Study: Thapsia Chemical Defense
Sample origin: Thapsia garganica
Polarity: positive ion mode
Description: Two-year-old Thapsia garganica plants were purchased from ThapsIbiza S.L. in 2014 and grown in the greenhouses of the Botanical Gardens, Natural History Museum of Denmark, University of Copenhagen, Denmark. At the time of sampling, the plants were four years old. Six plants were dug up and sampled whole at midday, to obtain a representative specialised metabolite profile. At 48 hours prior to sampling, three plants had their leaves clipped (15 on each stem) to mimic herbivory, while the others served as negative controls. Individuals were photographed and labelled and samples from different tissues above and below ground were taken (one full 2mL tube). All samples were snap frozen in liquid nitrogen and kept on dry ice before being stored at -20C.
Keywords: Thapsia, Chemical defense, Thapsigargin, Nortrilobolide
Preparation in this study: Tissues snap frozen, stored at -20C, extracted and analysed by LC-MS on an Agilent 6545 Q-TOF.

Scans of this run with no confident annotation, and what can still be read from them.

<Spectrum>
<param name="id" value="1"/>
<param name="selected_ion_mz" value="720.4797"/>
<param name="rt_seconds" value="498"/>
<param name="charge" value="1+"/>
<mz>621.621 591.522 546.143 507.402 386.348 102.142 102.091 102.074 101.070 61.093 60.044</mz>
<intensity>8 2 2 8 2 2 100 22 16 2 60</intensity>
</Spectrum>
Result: Low-mass fragments fit 101.070 C4H9N2O+, 60.044 C2H6NO+. Formula: undetermined. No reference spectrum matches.

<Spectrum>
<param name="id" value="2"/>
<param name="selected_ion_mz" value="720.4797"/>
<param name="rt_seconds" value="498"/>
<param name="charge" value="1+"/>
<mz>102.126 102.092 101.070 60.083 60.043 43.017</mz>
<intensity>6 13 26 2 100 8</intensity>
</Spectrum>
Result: Low-mass fragments fit 102.126 C6H16N+, 102.092 C5H12NO+, 101.070 C4H9N2O+, 60.043 C2H6NO+, 43.017 C2H3O+. Formula: undetermined. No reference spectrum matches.

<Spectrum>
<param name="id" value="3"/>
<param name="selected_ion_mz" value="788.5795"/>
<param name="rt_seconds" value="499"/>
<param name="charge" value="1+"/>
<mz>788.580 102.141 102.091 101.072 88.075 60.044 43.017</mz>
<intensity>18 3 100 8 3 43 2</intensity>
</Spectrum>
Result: Low-mass fragments fit 101.072 C4H9N2O+, 60.044 C2H6NO+. Formula: undetermined. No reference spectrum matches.

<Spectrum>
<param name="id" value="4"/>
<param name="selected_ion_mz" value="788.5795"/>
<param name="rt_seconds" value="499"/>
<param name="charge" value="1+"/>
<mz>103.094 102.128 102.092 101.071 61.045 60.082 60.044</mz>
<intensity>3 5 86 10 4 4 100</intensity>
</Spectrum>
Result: Low-mass fragments fit 101.071 C4H9N2O+, 60.044 C2H6NO+. Formula: undetermined. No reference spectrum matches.

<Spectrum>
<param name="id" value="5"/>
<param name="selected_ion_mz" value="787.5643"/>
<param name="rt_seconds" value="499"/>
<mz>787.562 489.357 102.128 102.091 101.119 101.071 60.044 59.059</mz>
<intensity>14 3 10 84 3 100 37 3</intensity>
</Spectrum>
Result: Low-mass fragments fit 102.128 C6H16N+, 101.071 C4H9N2O+, 60.044 C2H6NO+. Formula: undetermined. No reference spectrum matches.

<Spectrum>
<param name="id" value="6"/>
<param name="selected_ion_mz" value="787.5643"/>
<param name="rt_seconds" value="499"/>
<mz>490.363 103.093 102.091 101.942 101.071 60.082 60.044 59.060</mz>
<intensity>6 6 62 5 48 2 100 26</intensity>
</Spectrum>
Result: Tentative composition C43H81NO9P+. The selected precursor is its M+1 isotope peak. (p = 0.51)

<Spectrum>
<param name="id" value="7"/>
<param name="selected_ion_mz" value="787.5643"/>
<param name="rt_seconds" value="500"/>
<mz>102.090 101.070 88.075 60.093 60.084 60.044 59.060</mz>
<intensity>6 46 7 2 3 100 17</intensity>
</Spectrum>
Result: Tentative composition C43H81NO9P+. The selected precursor is its M+1 isotope peak. (p = 0.57)

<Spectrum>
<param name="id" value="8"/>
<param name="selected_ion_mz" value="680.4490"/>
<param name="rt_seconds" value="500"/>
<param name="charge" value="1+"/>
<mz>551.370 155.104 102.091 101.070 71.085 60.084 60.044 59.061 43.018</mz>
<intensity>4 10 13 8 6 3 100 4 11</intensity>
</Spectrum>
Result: A weak lead: PS 28:0, C34H66NO10P, [M+H]+. A better scan would help confirm this. (p = 0.67)

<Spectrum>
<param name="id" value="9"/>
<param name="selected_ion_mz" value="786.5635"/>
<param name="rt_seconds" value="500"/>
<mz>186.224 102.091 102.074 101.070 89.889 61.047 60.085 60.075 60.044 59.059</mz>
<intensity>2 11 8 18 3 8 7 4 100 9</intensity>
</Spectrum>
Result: Tentative composition C43H81NO9P+. A better scan would help confirm this. (p = 0.70)

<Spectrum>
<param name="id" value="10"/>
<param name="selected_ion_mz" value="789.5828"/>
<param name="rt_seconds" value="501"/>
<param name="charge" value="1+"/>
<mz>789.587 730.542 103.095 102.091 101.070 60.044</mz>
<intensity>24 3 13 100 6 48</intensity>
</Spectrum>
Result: Low-mass fragments fit 101.070 C4H9N2O+, 60.044 C2H6NO+. Formula: undetermined. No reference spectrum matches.

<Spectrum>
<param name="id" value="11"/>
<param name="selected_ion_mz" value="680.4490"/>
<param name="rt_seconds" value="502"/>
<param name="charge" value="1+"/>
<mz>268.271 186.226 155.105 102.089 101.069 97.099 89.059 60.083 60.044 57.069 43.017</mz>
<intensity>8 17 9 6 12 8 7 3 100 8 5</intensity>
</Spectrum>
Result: A weak lead: PS 28:0, C34H66NO10P, [M+H]+. (p = 0.69)

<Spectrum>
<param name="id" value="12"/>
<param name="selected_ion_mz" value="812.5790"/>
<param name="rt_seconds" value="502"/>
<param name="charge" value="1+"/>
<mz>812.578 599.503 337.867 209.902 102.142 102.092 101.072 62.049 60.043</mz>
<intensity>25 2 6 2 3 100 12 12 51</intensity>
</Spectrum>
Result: Low-mass fragments fit 101.072 C4H9N2O+, 60.043 C2H6NO+. Formula: undetermined. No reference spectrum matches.

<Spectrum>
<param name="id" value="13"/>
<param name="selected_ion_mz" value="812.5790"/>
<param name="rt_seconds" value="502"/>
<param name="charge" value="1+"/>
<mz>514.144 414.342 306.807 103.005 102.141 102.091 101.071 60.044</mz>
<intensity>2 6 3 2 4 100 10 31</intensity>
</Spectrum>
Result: Low-mass fragments fit 101.071 C4H9N2O+, 60.044 C2H6NO+. Formula: undetermined. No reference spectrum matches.

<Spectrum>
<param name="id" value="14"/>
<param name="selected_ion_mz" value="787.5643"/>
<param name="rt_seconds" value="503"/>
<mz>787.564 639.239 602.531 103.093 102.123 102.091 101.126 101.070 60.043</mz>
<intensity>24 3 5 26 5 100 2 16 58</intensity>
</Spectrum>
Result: Low-mass fragments fit 101.070 C4H9N2O+, 60.043 C2H6NO+. Formula: undetermined. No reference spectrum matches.

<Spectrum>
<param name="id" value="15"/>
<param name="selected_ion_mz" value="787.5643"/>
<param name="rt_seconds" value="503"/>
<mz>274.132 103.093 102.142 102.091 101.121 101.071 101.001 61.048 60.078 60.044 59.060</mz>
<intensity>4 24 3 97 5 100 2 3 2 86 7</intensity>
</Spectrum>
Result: Tentative composition C43H81NO9P+. The selected precursor is its M+1 isotope peak. (p = 0.52)
